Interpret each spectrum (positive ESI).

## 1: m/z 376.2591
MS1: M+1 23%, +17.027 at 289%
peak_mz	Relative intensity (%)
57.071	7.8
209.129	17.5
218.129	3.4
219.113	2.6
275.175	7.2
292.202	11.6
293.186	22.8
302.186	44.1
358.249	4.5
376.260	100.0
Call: Likely CC(C)(C)C(=O)Nc1cc(NC(=O)C(C)(C)C)cc(NC(=O)C(C)(C)C)c1 (C21H33N3O3, [M+H]+). Likely class: Benzene and substituted derivatives. Eluted at 1.9 min. CE 35.
Assigned peaks: 57.071: C4H9+ from *C(C)(C)C | 209.129: C11H17N2O2+ | 218.129: C12H16N3O+ | 219.113: C12H15N2O2+ | 275.175: C16H23N2O2+ from *c1cc(NC(=O)C(C)(C)C)cc(NC(=O)C(C)(C)C)c1 | 292.202: C16H26N3O2+ from *Nc1cc(NC(=O)C(C)(C)C)cc(NC(=O)C(C)(C)C)c1 | 293.186: C16H25N2O3+ loss of C5H9N | 302.186: C17H24N3O2+ loss of C4H10O | 358.249: C21H32N3O2+ loss of H2O | 376.260: C21H34N3O3+ precursor
Candidates for C21H33N3O3 [M+H]+, with the chance of each: CC(C)(C)C(=O)Nc1cc(NC(=O)C(C)(C)C)cc(NC(=O)C(C)(C)C)c1 0.76 | none of these 0.24

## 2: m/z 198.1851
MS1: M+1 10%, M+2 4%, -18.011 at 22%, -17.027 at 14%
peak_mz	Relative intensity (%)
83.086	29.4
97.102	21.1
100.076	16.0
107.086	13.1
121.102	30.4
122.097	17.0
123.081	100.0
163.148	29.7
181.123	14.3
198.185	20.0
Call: Ion formula C12H24NO+; adduct and structure open. Eluted at 2.2 min. CE 35.
Assigned peaks: 83.086: C6H11+ | 97.102: C7H13+ | 100.076: C5H10NO+ loss of C7H14 | 107.086: C8H11+ loss of C4H13NO | 121.102: C9H13+ loss of C3H11NO | 163.148: C12H19+ loss of H2O + NH3 | 198.185: C12H24NO+ precursor

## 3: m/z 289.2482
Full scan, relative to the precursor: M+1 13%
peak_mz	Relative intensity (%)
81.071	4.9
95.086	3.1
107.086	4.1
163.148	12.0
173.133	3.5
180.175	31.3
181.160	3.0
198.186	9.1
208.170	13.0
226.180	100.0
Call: Best ion formula, uncertain: C15H33N2O3+. Eluted at 2.2 min. CE 35.
Assigned peaks: 81.071: C6H9+ | 107.086: C8H11+ | 163.148: C12H19+ | 180.175: C12H22N+ | 198.186: C12H24NO+ loss of C3H9NO2 | 208.170: C13H22NO+ loss of C2H11NO2 | 226.180: C13H24NO2+ loss of C2H9NO

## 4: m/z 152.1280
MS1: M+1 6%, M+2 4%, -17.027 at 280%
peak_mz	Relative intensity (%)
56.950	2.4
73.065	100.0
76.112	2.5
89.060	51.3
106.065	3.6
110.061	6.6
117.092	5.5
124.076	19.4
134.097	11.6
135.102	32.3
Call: Likely 2-(2-Ethoxyethoxy)ethanol, CCOCCOCCO (C6H14O3, [M+NH4]+). Likely class: Organooxygen compounds. Eluted at 2.2 min. CE 35.
Assigned peaks: 73.065: C4H9O+ from *CCOCC | 89.060: C4H9O2+ loss of C2H9NO | 117.092: C6H13O2+ loss of H2O + NH3 | 135.102: C6H15O3+ loss of NH3
Candidates for C6H14O3 [M+NH4]+, with the chance of each: 2-(2-Ethoxyethoxy)ethanol, CCOCCOCCO 0.79 | none of these 0.21

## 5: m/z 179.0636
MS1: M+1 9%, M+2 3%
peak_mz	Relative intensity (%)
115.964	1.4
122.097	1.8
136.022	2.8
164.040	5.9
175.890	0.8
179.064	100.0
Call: C9H11N2S+; most likely C9H10N2S as [M+H]+. No structure assigned. Eluted at 2.3 min. CE 35.
Assigned peaks: 136.022: C7H6NS+ loss of C2H5N | 179.064: C9H11N2S+ precursor

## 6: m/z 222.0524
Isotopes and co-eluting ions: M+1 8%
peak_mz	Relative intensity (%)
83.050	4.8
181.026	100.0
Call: Best ion formula, uncertain: C7H13NO5P+. Eluted at 2.6 min. CE 35.
Assigned peaks: 83.050: C5H7O+ | 181.026: C5H10O5P+ loss of C2H3N

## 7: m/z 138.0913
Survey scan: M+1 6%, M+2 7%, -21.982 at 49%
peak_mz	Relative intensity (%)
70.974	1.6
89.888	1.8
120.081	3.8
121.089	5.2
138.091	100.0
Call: C8H12NO+; most likely C8H11NO as [M+H]+. No structure assigned. Eluted at 2.6 min. CE 35.
Assigned peaks: 120.081: C8H10N+ loss of H2O | 138.091: C8H12NO+ precursor

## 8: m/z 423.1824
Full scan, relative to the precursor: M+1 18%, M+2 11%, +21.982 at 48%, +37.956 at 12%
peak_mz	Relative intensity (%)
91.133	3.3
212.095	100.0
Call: Ion formula C14H35N2O8S2+; adduct and structure open. This ion alone may not settle the call. Eluted at 2.6 min. CE 35.
Assigned peaks: 212.095: C7H18NO4S+

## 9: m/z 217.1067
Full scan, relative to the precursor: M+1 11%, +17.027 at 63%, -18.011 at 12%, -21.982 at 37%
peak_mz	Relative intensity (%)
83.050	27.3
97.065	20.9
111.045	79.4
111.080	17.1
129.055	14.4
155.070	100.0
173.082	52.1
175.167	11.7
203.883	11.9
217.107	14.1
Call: C10H17O5+; most likely C10H16O5 as [M+H]+. No structure assigned. Eluted at 2.7 min. CE 35.
Assigned peaks: 83.050: C5H7O+ | 97.065: C6H9O+ | 111.045: C6H7O2+ | 111.080: C7H11O+ | 129.055: C6H9O3+ loss of C4H8O2 | 155.070: C8H11O3+ loss of C2H6O2 | 173.082: C8H13O4+ loss of C2H4O | 217.107: C10H17O5+ precursor
Candidates, with the chance of each: Lactone G (AA-DEG), O=C1CCCCC(=O)OCCOCCO1 as [M+H]+ 0.30 | bis(2-hydroxyethyl) hexanedioate, O=C(CCCCC(=O)OCCO)OCCO as [M+H-H2O]+ 0.17 | none of these 0.53

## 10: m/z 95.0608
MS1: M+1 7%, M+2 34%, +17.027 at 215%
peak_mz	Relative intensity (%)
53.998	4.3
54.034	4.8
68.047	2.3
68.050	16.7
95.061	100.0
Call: C5H7N2+; most likely C5H6N2 as [M+H]+. No structure assigned. Eluted at 3.0 min. CE 35.
Assigned peaks: 54.034: C3H4N+ loss of C2H3N | 68.050: C4H6N+ loss of HCN | 95.061: C5H7N2+ precursor
Candidates for C5H6N2 [M+H]+, with the chance of each: 2-methylpyrazine, Cc1cnccn1 0.41 | 5-methyl-4H-pyrimidine, CC1=CN=C=NC1 0.12 | 2-methyl-1H-pyrimidine, CC1=NC=C=CN1 0.06 | none of these 0.41

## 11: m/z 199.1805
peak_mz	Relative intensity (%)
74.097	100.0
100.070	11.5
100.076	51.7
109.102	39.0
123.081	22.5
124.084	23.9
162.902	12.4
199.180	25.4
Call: C11H23N2O+; most likely C11H22N2O as [M+H]+. No structure assigned. Likely class: Organic carbonic acids and derivatives. The spectrum may be mixed. Eluted at 3.0 min. CE 35.
Assigned peaks: 74.097: C4H12N+ | 100.076: C5H10NO+ loss of C6H13N | 109.102: C8H13+ loss of C3H10N2O | 199.180: C11H23N2O+ precursor
Candidates for C11H22N2O [M+H]+, with the chance of each: 3-cyclohexyl-1,1-diethylurea, CCN(CC)C(=O)NC1CCCCC1 0.42 | 3-(cyclopentylmethyl)-1,1-diethylurea, CCN(CC)C(=O)NCC1CCCC1 0.06 | none of these 0.52

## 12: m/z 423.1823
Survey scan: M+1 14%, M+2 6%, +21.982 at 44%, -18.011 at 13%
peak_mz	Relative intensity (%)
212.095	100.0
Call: Best ion formula, uncertain: C14H35N2O8S2+. This ion alone may not settle the call. Eluted at 3.0 min. CE 35.
Assigned peaks: 212.095: C7H18NO4S+

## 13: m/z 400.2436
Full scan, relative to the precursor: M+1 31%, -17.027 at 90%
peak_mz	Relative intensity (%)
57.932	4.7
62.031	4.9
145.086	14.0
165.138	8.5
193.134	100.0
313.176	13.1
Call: Tentative formulas, best first: C19H34N3O6+ 0.22. Eluted at 3.1 min. CE 35.

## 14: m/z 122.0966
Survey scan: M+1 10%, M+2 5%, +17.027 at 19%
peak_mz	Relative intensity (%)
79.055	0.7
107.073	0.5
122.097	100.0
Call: C8H12N+; most likely C8H11N as [M+H]+. No structure assigned. Likely class: Pyridines and derivatives. This scan alone may not settle the call. Eluted at 3.2 min. CE 35.
Assigned peaks: 79.055: C6H7+ loss of C2H5N | 122.097: C8H12N+ precursor
Candidates for C8H11N [M+H]+, with the chance of each: 2,4,6-Trimethylpyridine, Cc1cc(C)nc(C)c1 0.35 | 2,3,6-trimethylpyridine, Cc1ccc(C)c(C)n1 0.04 | none of these 0.61

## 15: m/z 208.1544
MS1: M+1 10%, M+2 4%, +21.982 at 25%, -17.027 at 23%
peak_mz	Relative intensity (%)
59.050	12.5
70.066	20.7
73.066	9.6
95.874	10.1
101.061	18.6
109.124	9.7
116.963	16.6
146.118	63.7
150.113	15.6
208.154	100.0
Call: Ion formula C9H22NO4+; adduct and structure open. This scan alone may not settle the call. Eluted at 3.2 min. CE 35.
Assigned peaks: 59.050: C3H7O+ | 70.066: C4H8N+ | 73.066: C4H9O+ | 101.061: C5H9O2+ | 146.118: C7H16NO2+ loss of C2H6O2 | 150.113: C6H16NO3+ loss of C3H6O | 208.154: C9H22NO4+ precursor
Candidates for C9H22NO4 [M]+, with the chance of each: tris(2-hydroxyethyl)-(2-hydroxypropyl)azanium, CC(O)C[N+](CCO)(CCO)CCO 0.17 | none of these 0.83

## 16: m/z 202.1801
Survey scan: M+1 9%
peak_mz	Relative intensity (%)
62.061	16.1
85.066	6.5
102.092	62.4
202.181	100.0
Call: Likely 4-Hydroxy-1-(2-hydroxyethyl)-2,2,6,6-tetramethylpiperidine, CC1(C)CC(O)CC(C)(C)N1CCO (C11H23NO2, [M+H]+). Likely class: Piperidines. Eluted at 3.3 min. CE 35.
Assigned peaks: 62.061: C2H8NO+ | 85.066: C5H9O+ | 102.092: C5H12NO+ | 202.181: C11H24NO2+ precursor
Candidates for C11H23NO2 [M+H]+, with the chance of each: 4-Hydroxy-1-(2-hydroxyethyl)-2,2,6,6-tetramethylpiperidine, CC1(C)CC(O)CC(C)(C)N1CCO 0.78 | 1-(2-hydroxyethyl)-2,2,5,6-tetramethylpiperidin-4-ol, CC1C(O)CC(C)(C)N(CCO)C1C 0.04 | 1-(2-hydroxyethyl)-2,2,5,5-tetramethylpiperidin-4-ol, CC1(C)CN(CCO)C(C)(C)CC1O 0.04 | none of these 0.14

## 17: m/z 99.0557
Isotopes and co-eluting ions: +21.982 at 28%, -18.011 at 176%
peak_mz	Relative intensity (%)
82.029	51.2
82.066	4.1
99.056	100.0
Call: C4H7N2O+; most likely C4H6N2O as [M+H]+. No structure assigned. Eluted at 3.3 min. CE 35.
Assigned peaks: 82.029: C4H4NO+ loss of NH3 | 99.056: C4H7N2O+ precursor

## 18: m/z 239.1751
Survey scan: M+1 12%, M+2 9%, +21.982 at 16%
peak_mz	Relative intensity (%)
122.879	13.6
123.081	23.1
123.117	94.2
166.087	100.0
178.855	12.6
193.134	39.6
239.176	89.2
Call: Neutral losses: C2H6O to 193.134. Tentative formulas, best first: C13H23N2O2+ 0.70. Top candidate: [M+H]+ of C13H22N2O2. Under C13H23N2O2+: assigned ions: 193.134 C11H17N2O+, 166.087 C9H12NO2+, 123.117 C9H15+, 123.081 C8H11O+. Eluted at 3.4 min. CE 35.

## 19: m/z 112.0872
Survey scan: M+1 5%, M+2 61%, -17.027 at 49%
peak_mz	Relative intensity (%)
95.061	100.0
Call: C5H10N3+; most likely C5H9N3 as [M+H]+. No structure assigned. Eluted at 3.6 min. CE 35.
Assigned peaks: 95.061: C5H7N2+ loss of NH3
Candidates for C5H9N3 [M+H]+, with the chance of each: Betazole, NCCc1ccn[nH]1 0.05 | Histamine, NCCc1c[nH]cn1 0.05 | 2,5-dihydro-1H-pyrrole-2-carboximidamide, N=C(N)C1C=CCN1 0.04 | none of these 0.86

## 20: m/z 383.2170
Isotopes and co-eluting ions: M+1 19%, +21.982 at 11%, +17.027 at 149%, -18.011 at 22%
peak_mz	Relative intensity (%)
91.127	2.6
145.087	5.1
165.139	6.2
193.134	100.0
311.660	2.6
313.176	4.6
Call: Tentative formulas, best first: C19H31N2O6+ 0.28; C17H36O7P+ 0.10. Eluted at 3.8 min. CE 35.

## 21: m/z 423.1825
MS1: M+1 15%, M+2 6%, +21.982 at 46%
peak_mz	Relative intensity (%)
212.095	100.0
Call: Best ion formula, uncertain: C14H35N2O8S2+. This ion alone may not settle the call. Eluted at 3.8 min. CE 35.
Assigned peaks: 212.095: C7H18NO4S+

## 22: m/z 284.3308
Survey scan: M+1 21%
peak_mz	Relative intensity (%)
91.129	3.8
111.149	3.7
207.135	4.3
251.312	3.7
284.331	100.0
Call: Best ion formula, uncertain: C19H42N+. Eluted at 3.8 min. CE 35.

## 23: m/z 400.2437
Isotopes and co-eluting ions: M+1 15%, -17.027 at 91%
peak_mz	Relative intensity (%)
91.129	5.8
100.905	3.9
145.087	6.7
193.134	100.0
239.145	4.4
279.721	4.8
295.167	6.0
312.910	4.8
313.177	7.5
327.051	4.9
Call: Tentative formulas, best first: C19H34N3O6+ 0.14. Eluted at 4.0 min. CE 35.

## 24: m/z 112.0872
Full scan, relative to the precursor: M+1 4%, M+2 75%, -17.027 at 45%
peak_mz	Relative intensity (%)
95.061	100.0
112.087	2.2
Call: Best ion formula, uncertain: C5H10N3+. This ion alone may not settle the call. Eluted at 4.0 min. CE 35.
Assigned peaks: 95.061: C5H7N2+ loss of NH3 | 112.087: C5H10N3+ precursor

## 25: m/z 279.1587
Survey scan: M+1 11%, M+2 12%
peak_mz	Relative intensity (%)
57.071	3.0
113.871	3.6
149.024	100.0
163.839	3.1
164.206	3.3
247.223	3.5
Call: [M+H]+ of C16H22O4; a weak lead is Diisobutyl phthalate, CC(C)COC(=O)c1ccccc1C(=O)OCC(C)C or something close to it. Likely class: Benzene and substituted derivatives. Eluted at 4.0 min. CE 35.
Assigned peaks: 149.024: C8H5O3+
Candidates for C16H22O4 [M+H]+, with the chance of each: Diisobutyl phthalate, CC(C)COC(=O)c1ccccc1C(=O)OCC(C)C 0.35 | Dibutyl phthalate, CCCCOC(=O)c1ccccc1C(=O)OCCCC 0.09 | MEHP, CCCCC(CC)COC(=O)c1ccccc1C(=O)O 0.04 | none of these 0.52

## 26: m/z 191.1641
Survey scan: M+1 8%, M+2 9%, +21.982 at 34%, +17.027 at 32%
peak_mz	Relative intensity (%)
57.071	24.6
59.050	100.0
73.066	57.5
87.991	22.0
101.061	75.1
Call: Best ion formula, uncertain: C10H23O3+. Eluted at 4.1 min. CE 35.
Assigned peaks: 57.071: C4H9+ | 59.050: C3H7O+ | 73.066: C4H9O+ | 101.061: C5H9O2+ loss of C5H14O
Candidates for C10H22O3 [M+H]+, with the chance of each: 3-(3-butoxypropoxy)propan-1-ol, CCCCOCCCOCCCO (in silico) 0.10 | none of these 0.90

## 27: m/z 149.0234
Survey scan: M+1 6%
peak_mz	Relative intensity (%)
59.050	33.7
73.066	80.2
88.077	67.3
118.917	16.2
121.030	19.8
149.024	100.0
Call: Neutral losses: CO to 121.030. Eluted at 4.2 min. CE 35.

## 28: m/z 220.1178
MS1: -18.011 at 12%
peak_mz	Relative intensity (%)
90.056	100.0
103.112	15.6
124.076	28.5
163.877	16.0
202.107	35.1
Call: Tentatively pantothenic acid, CC(C)(CO)C(O)C(=O)NCCC(=O)O (C9H17NO5, [M+H]+). Eluted at 4.4 min. CE 35.
Assigned peaks: 90.056: C3H8NO2+ | 103.112: C6H15O+ | 124.076: C7H10NO+ loss of C2H8O4 | 202.107: C9H16NO4+ loss of H2O
Candidates for C9H17NO5 [M+H]+, with the chance of each: pantothenic acid, CC(C)(CO)C(O)C(=O)NCCC(=O)O 0.65 | none of these 0.35

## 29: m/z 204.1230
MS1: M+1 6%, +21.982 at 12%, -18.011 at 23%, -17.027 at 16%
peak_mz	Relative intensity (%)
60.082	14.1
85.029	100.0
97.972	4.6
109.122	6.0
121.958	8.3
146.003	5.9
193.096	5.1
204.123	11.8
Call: Tentatively Acetylcarnitine, CC(=O)OC(CC(=O)O)C[N+](C)(C)C (C9H18NO4, [M]+). Eluted at 4.5 min. CE 35.
Assigned peaks: 60.082: C3H10N+ | 85.029: C4H5O2+ | 204.123: C9H18NO4+ precursor
Candidates for C9H18NO4 [M]+, with the chance of each: Acetylcarnitine, CC(=O)OC(CC(=O)O)C[N+](C)(C)C 0.62 | none of these 0.38

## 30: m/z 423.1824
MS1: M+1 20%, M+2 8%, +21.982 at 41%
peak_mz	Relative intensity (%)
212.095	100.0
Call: Ion formula C14H35N2O8S2+; adduct and structure open. This ion alone may not settle the call. Eluted at 4.6 min. CE 35.
Assigned peaks: 212.095: C7H18NO4S+

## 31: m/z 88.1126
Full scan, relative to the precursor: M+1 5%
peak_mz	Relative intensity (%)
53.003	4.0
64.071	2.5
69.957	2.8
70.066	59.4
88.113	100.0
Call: Best ion formula, uncertain: C5H14N+. Eluted at 4.6 min. CE 35.

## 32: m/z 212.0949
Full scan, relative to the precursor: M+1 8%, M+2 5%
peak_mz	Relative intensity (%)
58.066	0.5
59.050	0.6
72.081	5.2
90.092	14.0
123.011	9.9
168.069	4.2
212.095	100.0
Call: Ion formula C7H18NO4S+; adduct and structure open. Likely class: Organic sulfonic acids and derivatives. Eluted at 4.8 min. CE 35.
Assigned peaks: 59.050: C3H7O+ | 72.081: C4H10N+ | 90.092: C4H12NO+ | 123.011: C3H7O3S+ loss of C4H11NO | 168.069: C5H14NO3S+ loss of C2H4O | 212.095: C7H18NO4S+ precursor
Candidates for C7H17NO4S [M+H]+, with the chance of each: C[N+](C)(CCO)CCCS(=O)(=O)[O-] 0.30 | none of these 0.70

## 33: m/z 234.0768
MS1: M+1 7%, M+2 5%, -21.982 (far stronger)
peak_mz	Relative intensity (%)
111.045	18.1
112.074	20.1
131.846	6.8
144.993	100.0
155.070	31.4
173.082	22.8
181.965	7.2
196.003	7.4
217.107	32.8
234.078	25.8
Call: C7H17NNaO4S+; most likely C7H17NO4S as [M+Na]+. No structure assigned. Likely class: Organic sulfonic acids and derivatives. Eluted at 4.8 min. CE 35.
Assigned peaks: 111.045: C6H7O2+ | 112.074: C4H11NNaO+ | 144.993: C3H6NaO3S+ loss of C4H11NO | 155.070: C6H12NaO3+ loss of CH5NOS | 234.078: C7H17NNaO4S+ precursor
Candidates for C7H17NO4S [M+Na]+, with the chance of each: C[N+](C)(CCO)CCCS(=O)(=O)[O-] 0.35 | none of these 0.65

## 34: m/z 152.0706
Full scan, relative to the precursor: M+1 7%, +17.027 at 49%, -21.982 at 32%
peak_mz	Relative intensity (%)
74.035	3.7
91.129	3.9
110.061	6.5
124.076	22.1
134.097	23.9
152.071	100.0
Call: Best ion formula, uncertain: C8H10NO2+. Eluted at 4.8 min. CE 35.
Assigned peaks: 110.061: C6H8NO+ loss of C2H2O | 124.076: C7H10NO+ loss of CO | 152.071: C8H10NO2+ precursor
Candidates for C8H9NO2 [M+H]+, with the chance of each: 4,5-dihydro-2H-isoindole-1,3-diol, Oc1[nH]c(O)c2c1C=CCC2 0.16 | (2,4-dimethyl-3-pyridinyl) formate, Cc1ccnc(C)c1OC=O 0.05 | 1-buta-1,3-dienylpyrrole-2,5-diol, C=CC=Cn1c(O)ccc1O 0.03 | 3-hydroxy-2,5-dimethylpyridine-4-carbaldehyde, Cc1cnc(C)c(O)c1C=O 0.03 | none of these 0.73

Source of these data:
Organism: Mus musculus
Acquired on: Thermo Q Exactive Orbitrap
Study design: Primary NK cells from human blood and mouse spleen were profiled by metabolomics either freshly isolated or after 3 days of IL-2/IL-15 culture. The design compares naive and cytokine-activated NK cells.
Preparation in this study: Cells rinsed in ice-cold ammonium acetate, extracted with 80% methanol, dried, resuspended in water/acetonitrile; ZIC-pHILIC HILIC column, Q-Exactive, polarity switching, MS1 resolution 70,000.
Treatment: IL-2 and IL-15 stimulation
Material: primary NK cells from spleen
Data set: Primary human and mouse NK cell metabolomics
